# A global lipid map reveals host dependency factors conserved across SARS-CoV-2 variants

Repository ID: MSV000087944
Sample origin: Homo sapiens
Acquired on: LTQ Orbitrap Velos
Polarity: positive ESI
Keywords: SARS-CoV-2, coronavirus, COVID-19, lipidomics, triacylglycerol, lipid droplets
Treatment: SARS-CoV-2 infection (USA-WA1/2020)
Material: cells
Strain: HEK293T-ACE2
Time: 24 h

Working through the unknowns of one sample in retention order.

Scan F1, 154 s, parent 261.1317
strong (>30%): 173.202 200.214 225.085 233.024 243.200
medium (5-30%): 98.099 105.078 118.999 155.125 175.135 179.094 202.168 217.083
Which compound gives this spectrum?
Ion formula probably C10H22NaO6+. A better scan would help confirm this. Much of the strong signal is not assigned to this ion.

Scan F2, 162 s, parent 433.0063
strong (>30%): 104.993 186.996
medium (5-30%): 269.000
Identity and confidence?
Probably not a sample metabolite as such: salt cluster ion, C10H15O10Na6+.

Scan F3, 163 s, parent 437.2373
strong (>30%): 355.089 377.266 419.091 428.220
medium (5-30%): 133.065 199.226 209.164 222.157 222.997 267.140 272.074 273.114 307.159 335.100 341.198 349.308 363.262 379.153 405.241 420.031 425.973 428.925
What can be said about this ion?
Ion formula probably C18H38NaO10+. This ion alone may not settle the call.

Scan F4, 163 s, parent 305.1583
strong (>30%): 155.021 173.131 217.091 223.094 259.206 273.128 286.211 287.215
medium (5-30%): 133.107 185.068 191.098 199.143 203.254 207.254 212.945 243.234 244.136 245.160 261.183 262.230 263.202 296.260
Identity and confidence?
Composition C12H26NaO7+; not identified further. This ion alone may not settle the call. Much of the strong signal is not assigned to this ion.

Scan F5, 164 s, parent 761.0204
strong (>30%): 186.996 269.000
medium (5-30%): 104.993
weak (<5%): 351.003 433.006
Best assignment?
Probably not a sample metabolite as such: salt cluster ion, C18H27O18Na10+.

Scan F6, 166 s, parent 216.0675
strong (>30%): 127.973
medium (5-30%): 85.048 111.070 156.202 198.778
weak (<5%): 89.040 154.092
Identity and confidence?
Ion formula probably C7H15NNaO3S+. A better scan would help confirm this. Much of the strong signal is not assigned to this ion.

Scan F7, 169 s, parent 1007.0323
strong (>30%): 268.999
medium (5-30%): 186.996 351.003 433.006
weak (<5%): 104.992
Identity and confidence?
Probably not a sample metabolite as such: salt cluster ion, C24H36O24Na13+.

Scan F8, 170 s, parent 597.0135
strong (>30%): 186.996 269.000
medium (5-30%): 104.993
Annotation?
Probably not a sample metabolite as such: salt cluster ion, C14H21O14Na8+.

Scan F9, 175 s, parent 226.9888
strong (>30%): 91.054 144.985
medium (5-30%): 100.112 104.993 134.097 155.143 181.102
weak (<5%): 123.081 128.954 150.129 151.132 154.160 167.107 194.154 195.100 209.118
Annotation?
Probably not a sample metabolite as such: salt cluster ion, C4H7O5Na4+.

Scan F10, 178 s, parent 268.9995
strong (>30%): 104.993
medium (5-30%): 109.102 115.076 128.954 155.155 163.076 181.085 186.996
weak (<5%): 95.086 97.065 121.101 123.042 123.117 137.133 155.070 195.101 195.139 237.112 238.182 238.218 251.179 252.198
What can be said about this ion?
Probably not a sample metabolite as such: salt cluster ion, C6H9O6Na4+. A better scan would help confirm this.

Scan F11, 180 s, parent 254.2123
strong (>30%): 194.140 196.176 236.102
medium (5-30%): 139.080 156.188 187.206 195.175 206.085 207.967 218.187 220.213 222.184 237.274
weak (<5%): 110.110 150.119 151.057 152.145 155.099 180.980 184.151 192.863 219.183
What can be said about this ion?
Ion formula probably C15H28NO2+. Much of the strong signal is not assigned to this ion.

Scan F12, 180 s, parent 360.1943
strong (>30%): 91.054 [C7H7+] 144.081 [C10H10N+] 360.194 [C20H22N7+ (precursor)]
medium (5-30%): 143.073 189.114 [C10H13N4+] 298.239
weak (<5%): 104.050 117.070 122.072 161.108 172.088 299.242 332.188
Identity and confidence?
Tentatively c1ccc(Cn2cc(CNCc3cn(Cc4ccccc4)nn3)nn2)cc1 (C20H21N7, [M+H]+).
Possible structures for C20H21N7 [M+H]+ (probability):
  c1ccc(Cn2cc(CNCc3cn(Cc4ccccc4)nn3)nn2)cc1: 0.57
  other: 0.43

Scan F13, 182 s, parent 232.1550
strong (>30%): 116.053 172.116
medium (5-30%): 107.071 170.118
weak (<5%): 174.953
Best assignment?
Composition C11H22NO4+; not identified further. A better scan would help confirm this. Much of the strong signal is not assigned to this ion.

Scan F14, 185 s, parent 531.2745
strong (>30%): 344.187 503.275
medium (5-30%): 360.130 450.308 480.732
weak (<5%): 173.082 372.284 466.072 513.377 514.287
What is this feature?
Ion formula probably C30H31N10+.

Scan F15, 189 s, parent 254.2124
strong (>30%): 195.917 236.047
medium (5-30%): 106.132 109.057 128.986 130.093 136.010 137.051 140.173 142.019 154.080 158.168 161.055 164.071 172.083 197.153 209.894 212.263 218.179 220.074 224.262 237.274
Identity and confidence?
Ion formula probably C15H28NO2+. A better scan would help confirm this. Much of the strong signal is not assigned to this ion.

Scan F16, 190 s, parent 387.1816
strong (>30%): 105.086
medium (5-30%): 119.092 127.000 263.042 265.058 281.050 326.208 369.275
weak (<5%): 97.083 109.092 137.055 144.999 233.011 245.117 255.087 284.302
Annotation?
Ion formula probably C22H27O6+. A better scan would help confirm this. Much of the strong signal is not assigned to this ion.

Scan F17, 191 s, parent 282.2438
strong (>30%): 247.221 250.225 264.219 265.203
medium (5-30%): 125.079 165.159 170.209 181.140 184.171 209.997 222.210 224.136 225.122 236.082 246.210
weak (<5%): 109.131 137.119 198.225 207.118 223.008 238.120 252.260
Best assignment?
Ion formula probably C17H32NO2+. Much of the strong signal is not assigned to this ion.

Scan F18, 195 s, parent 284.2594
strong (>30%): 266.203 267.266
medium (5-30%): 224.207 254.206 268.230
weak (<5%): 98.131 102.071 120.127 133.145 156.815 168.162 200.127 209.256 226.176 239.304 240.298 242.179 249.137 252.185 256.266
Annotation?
Ion formula probably C17H34NO2+. Much of the strong signal is not assigned to this ion.

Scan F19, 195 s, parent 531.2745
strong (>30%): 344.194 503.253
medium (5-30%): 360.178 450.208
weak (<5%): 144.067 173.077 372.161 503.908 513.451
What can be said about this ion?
Composition C30H31N10+; not identified further. A better scan would help confirm this.

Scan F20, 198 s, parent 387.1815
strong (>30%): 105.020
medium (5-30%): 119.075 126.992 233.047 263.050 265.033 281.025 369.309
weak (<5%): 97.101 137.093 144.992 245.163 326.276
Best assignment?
Ion formula probably C22H27O6+. A better scan would help confirm this. Much of the strong signal is not assigned to this ion.

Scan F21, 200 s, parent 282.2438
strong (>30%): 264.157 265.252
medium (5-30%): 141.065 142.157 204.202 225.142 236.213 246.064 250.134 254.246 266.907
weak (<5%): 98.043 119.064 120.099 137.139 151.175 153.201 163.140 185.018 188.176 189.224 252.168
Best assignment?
Ion formula probably C17H32NO2+. A better scan would help confirm this. Much of the strong signal is not assigned to this ion.

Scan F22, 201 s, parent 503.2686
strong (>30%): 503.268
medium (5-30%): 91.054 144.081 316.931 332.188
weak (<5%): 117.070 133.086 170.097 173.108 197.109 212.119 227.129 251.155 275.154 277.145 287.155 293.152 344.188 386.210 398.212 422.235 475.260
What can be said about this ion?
Fragments with one fitting formula: 170.097 C12H12N+, 144.081 C10H10N+, 117.070 C9H9+, 91.054 C7H7+. Often a marker: 91.054 (benzyl or tropylium); isomers are possible.
